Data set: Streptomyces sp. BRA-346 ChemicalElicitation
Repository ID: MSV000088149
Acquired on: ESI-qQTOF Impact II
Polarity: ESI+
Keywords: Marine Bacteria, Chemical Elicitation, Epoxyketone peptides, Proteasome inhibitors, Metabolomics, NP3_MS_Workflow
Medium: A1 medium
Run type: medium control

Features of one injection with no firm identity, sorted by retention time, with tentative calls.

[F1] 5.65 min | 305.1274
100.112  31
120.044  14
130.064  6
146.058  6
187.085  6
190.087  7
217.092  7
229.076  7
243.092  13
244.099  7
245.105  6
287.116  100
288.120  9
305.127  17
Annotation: Ion formula probably C19H17N2O2+.
Peak assignments: 305.127: C19H17N2O2+ (precursor); 287.116: C19H15N2O+ loss of H2O; 245.105: C17H13N2+ loss of C2H4O2; 229.076: C16H9N2+ loss of C3H8O2; 190.087: C11H12NO2+ loss of C8H5N; 187.085: C11H11N2O+ loss of C8H6O; 130.064: C9H8N+ loss of C10H9NO2

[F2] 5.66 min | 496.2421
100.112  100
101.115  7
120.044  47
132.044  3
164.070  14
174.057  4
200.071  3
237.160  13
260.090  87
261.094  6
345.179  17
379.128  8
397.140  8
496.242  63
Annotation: By mass alone: 100.112 C6H14N+. Tentative formulas, best first: C27H34N3O6+ 0.08. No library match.

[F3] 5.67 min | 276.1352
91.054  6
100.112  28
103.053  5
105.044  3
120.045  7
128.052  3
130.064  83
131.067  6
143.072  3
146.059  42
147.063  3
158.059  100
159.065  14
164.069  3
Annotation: By mass alone: 130.064 C9H8N+, 100.112 C6H14N+, 91.054 C7H7+. Commonly read as 130.064 (indole methylene), though other structures fit. Tentative formulas, best first: C12H23NO4P+ 0.19. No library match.

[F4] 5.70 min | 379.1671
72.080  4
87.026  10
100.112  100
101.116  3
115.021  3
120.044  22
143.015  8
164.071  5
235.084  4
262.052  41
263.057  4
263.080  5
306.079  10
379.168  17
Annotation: By mass alone: 100.112 C6H14N+. Tentative formulas, best first: C19H27N2O4S+ 0.23. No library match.

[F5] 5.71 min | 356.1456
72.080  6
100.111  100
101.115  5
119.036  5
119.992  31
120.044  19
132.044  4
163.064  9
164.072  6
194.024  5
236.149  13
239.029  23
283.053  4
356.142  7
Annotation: By mass alone: 100.111 C6H14N+, 72.080 C4H10N+. No confident formula. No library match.

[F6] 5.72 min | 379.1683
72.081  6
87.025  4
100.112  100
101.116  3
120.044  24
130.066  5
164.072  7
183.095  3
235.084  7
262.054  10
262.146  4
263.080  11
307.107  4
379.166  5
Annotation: By mass alone: 100.112 C6H14N+, 72.081 C4H10N+. No confident formula. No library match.

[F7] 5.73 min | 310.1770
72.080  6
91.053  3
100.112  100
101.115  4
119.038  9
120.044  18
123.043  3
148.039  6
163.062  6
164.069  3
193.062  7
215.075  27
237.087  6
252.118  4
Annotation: By mass alone: 100.112 C6H14N+, 72.080 C4H10N+. Tentative formulas, best first: C13H29NO5P+ 0.13. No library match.

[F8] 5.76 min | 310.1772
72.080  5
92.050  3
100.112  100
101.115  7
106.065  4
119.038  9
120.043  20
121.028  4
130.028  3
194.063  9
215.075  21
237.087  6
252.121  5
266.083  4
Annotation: By mass alone: 100.112 C6H14N+, 72.080 C4H10N+. No confident formula. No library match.

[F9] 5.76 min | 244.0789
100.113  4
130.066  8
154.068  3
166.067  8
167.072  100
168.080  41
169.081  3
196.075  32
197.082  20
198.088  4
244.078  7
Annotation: Ion C14H14NOS+, likely [M+H]+ of C14H13NOS; structure open.
Peak assignments: 244.078: C14H14NOS+ (precursor); 196.075: C13H10NO+ loss of CH4S; 168.080: C12H10N+ loss of C2H4OS

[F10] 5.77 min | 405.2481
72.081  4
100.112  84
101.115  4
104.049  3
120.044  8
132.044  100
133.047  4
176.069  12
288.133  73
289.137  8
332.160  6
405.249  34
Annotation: By mass alone: 100.112 C6H14N+. Tentative formulas, best first: C21H33N4O4+ 0.14. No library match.

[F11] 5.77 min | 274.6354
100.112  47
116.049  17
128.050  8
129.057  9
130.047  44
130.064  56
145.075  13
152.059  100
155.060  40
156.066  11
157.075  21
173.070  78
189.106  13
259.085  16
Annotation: No confident formula. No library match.

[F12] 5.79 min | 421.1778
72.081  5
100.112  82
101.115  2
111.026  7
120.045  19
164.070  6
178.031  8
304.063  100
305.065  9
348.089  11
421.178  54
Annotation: Ion C21H29N2O5S+, likely [M+H]+ of C21H28N2O5S; structure open. Likely class: Benzene and substituted derivatives.
Peak assignments: 421.178: C21H29N2O5S+ (precursor); 348.089: C17H18NO5S+ loss of C4H11N; 304.063: C15H14NO4S+ loss of C6H15NO; 178.031: C9H8NOS+; 164.070: C9H10NO2+; 111.026: C6H7S+; 100.112: C6H14N+; 72.081: C4H10N+

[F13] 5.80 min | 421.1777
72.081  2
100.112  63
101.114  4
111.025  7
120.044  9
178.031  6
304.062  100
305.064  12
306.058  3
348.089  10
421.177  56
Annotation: Ion C21H29N2O5S+, likely [M+H]+ of C21H28N2O5S; structure open. Likely class: Benzene and substituted derivatives.
Peak assignments: 421.177: C21H29N2O5S+ (precursor); 348.089: C17H18NO5S+ loss of C4H11N; 304.062: C15H14NO4S+ loss of C6H15NO; 178.031: C9H8NOS+; 111.025: C6H7S+; 100.112: C6H14N+

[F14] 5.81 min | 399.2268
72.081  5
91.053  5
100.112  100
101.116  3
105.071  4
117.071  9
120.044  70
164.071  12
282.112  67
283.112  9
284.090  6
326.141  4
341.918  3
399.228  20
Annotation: Tentatively CCc1ccc(OCC(=O)Nc2ccc(C(=O)OCCN(CC)CC)cc2)cc1 or a related isomer (C23H30N2O4, [M+H]+). Likely class: Benzene and substituted derivatives.
Peak assignments: 399.228: C23H31N2O4+ (precursor); 284.090: C16H14NO4+ loss of C7H17N; 282.112: C17H16NO3+ loss of C6H15NO; 164.071: C9H10NO2+; 100.112: C6H14N+; 91.053: C7H7+; 72.081: C4H10N+

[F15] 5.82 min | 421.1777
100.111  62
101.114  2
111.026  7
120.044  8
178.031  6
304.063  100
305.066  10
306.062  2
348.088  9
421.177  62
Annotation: Ion C21H29N2O5S+, likely [M+H]+ of C21H28N2O5S; structure open. Likely class: Benzene and substituted derivatives.
Peak assignments: 421.177: C21H29N2O5S+ (precursor); 348.088: C17H18NO5S+ loss of C4H11N; 304.063: C15H14NO4S+ loss of C6H15NO; 178.031: C9H8NOS+; 111.026: C6H7S+; 100.111: C6H14N+
